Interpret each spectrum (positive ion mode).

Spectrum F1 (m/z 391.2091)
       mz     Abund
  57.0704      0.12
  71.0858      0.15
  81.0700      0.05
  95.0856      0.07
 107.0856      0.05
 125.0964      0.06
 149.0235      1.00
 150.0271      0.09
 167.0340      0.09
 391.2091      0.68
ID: Best ion formula, uncertain: C20H32NaO6+. (p = 0.67). It comes off at 218 s.
Annotated peaks: m/z 391.2091 precursor; m/z 167.0340 C8H7O4+; m/z 149.0235 C8H5O3+; m/z 125.0964 C8H13O+; m/z 107.0856 C8H11+; m/z 95.0856 C7H11+; m/z 81.0700 C6H9+; m/z 71.0858 C5H11+; m/z 57.0704 C4H9+

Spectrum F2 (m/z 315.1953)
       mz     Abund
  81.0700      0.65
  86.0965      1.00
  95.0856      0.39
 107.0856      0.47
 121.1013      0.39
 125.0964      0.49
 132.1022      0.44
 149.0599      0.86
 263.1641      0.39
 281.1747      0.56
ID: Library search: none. Formula: undetermined. Fragments with one fitting formula: 125.0964 C8H13O+, 121.1013 C9H13+, 107.0856 C8H11+, 95.0856 C7H11+, 86.0965 C5H12N+, 81.0700 C6H9+. Often a marker: 86.0965 (leucine or isoleucine immonium); isomers are possible. It comes off at 218 s.

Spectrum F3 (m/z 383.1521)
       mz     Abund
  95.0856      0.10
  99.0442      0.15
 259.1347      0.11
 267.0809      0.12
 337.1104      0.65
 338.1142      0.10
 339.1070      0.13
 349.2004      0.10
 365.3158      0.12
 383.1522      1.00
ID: C22H24ClN2O2+; most likely C22H23ClN2O2 as [M+H]+. No structure assigned. Class: Benzazepines. This scan alone may not settle the call. (p = 0.91). It comes off at 240 s.
Annotated peaks: m/z 383.1522 precursor; m/z 337.1104 C20H18ClN2O+ loss of C2H6O; m/z 267.0809 C17H14ClN+•; m/z 99.0442 C5H7O2+; m/z 95.0856 C7H11+

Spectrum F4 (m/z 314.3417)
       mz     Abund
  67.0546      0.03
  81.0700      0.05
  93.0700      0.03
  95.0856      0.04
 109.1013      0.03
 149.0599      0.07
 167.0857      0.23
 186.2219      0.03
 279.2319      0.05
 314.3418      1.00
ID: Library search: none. Candidate ion formulas, none certain: C20H44NO+ (score 0.61, explains 79%). The first would be C20H43NO as [M+H]+. Under C20H44NO+: main product ions: 186.2219 C12H28N+, 109.1013 C8H13+, 95.0856 C7H11+, 81.0700 C6H9+, 67.0546 C5H7+. It comes off at 266 s.

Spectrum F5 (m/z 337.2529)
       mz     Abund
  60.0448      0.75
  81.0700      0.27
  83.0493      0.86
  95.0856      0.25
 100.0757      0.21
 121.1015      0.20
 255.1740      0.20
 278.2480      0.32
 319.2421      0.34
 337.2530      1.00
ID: Best ion formula, uncertain: C24H33O+. This scan alone may not settle the call. (p = 0.89). It comes off at 281 s.
Annotated peaks: m/z 337.2530 precursor; m/z 319.2421 C24H31+ loss of H2O; m/z 255.1740 C18H23O+ loss of C6H10; m/z 121.1015 C9H13+; m/z 95.0856 C7H11+; m/z 83.0493 C5H7O+; m/z 81.0700 C6H9+

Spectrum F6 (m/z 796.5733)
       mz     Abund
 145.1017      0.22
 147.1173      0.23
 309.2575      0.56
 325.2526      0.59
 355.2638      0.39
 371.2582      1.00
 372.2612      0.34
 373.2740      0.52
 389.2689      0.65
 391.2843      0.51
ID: Best ion formula, uncertain: C48H78NO8+. (p = 0.61). It comes off at 287 s.
Chance of each structure for C48H74O8 [M+NH4]+: CC(CCC(=O)O)C1CCC2C3CCC4CC(OC(=O)CCC(C)C5CCC6C7C(O)CC8CC(O)CCC8(C)C7CC(=O)C56C)CCC4(C)C3CC(=O)C12C (in silico), p=0.13; not listed, p=0.87
Annotated peaks: m/z 391.2843 C24H39O4+; m/z 389.2689 C24H37O4+; m/z 373.2740 C24H37O3+; m/z 371.2582 C24H35O3+; m/z 355.2638 C24H35O2+; m/z 325.2526 C23H33O+; m/z 309.2575 C23H33+; m/z 147.1173 C11H15+; m/z 145.1017 C11H13+

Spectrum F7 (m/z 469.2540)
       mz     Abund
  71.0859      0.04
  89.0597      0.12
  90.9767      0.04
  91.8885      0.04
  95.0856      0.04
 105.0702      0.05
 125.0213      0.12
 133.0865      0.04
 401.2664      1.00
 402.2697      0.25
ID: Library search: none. Formula: undetermined. Fragments with one fitting formula: 105.0702 C8H9+, 89.0597 C4H9O2+. It comes off at 392 s.

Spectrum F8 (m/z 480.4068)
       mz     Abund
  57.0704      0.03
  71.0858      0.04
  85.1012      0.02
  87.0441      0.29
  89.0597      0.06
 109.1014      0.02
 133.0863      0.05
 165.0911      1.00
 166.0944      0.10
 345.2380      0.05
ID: C29H54NO4+; most likely C29H50O4 as [M+NH4]+. No structure assigned. Class: Prenol lipids. (p = 0.84). It comes off at 397 s.
Chance of each structure for C29H50O4 [M+NH4]+: Cc1c(C)c2c(c(C)c1O)CCC(C)(CCCC(C)CCCC(C)(O)CCCC(C)(C)O)O2, p=0.13; not listed, p=0.87
Annotated peaks: m/z 165.0911 C10H13O2+; m/z 87.0441 C4H7O2+; m/z 71.0858 C5H11+

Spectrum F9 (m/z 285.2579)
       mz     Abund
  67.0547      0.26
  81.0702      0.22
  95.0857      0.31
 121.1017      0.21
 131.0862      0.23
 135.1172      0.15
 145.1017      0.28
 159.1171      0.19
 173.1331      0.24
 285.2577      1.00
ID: Best ion formula, uncertain: C21H33+. (p = 0.62). It comes off at 404 s.
Annotated peaks: m/z 285.2577 precursor; m/z 173.1331 C13H17+; m/z 159.1171 C12H15+; m/z 145.1017 C11H13+; m/z 135.1172 C10H15+; m/z 131.0862 C10H11+; m/z 121.1017 C9H13+; m/z 95.0857 C7H11+; m/z 81.0702 C6H9+; m/z 67.0547 C5H7+

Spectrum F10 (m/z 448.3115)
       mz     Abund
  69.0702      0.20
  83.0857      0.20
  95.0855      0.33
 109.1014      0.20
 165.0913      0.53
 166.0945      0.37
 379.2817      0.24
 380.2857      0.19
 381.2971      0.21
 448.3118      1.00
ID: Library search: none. Formula: undetermined. Fragments with one fitting formula: 165.0913 C10H13O2+, 109.1014 C8H13+, 95.0855 C7H11+, 83.0857 C6H11+, 69.0702 C5H9+. It comes off at 421 s.

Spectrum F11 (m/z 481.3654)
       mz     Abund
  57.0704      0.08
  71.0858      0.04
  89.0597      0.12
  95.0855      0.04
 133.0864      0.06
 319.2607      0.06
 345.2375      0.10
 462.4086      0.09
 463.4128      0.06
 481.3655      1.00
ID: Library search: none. Formula: undetermined. Fragments with one fitting formula: 133.0864 C6H13O3+, 95.0855 C7H11+, 89.0597 C4H9O2+, 71.0858 C5H11+, 57.0704 C4H9+. Often a marker: 133.0864 (polyethylene glycol unit), 89.0597 (polyethylene glycol unit); isomers are possible. It comes off at 422 s.

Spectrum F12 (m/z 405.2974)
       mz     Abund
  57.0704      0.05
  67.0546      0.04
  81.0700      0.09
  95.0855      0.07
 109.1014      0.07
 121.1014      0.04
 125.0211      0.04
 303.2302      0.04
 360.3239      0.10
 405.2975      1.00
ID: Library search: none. Formula: undetermined. Fragments with one fitting formula: 121.1014 C9H13+, 109.1014 C8H13+, 95.0855 C7H11+, 81.0700 C6H9+, 67.0546 C5H7+, 57.0704 C4H9+. It comes off at 424 s.

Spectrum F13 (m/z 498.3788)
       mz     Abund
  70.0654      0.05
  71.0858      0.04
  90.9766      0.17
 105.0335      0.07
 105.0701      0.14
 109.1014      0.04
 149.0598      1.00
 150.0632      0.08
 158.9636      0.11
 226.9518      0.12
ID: Tentatively 2-[2-[2-(2-tridecoxyethoxy)ethoxy]ethoxy]ethyl benzoate, CCCCCCCCCCCCCOCCOCCOCCOCCOC(=O)c1ccccc1 or a related isomer (C28H48O6, [M+NH4]+). Class: Benzene and substituted derivatives. (p = 0.64). It comes off at 433 s.
Chance of each structure for C28H48O6 [M+NH4]+: 2-[2-[2-(2-tridecoxyethoxy)ethoxy]ethoxy]ethyl benzoate, CCCCCCCCCCCCCOCCOCCOCCOCCOC(=O)c1ccccc1, p=0.64; not listed, p=0.36
Annotated peaks: m/z 149.0598 C9H9O2+; m/z 109.1014 C8H13+; m/z 105.0701 C8H9+; m/z 105.0335 C7H5O+

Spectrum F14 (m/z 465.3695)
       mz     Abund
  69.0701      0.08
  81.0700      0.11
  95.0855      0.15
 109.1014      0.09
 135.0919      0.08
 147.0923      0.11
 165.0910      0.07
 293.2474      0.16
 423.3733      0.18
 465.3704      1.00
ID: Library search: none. Formula: undetermined. Fragments with one fitting formula: 147.0923 C9H11N2+, 135.0919 C8H11N2+, 109.1014 C8H13+, 95.0855 C7H11+, 81.0700 C6H9+, 69.0701 C5H9+. It comes off at 445 s.

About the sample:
Species: Homo sapiens
MS platform: Q Exactive
Study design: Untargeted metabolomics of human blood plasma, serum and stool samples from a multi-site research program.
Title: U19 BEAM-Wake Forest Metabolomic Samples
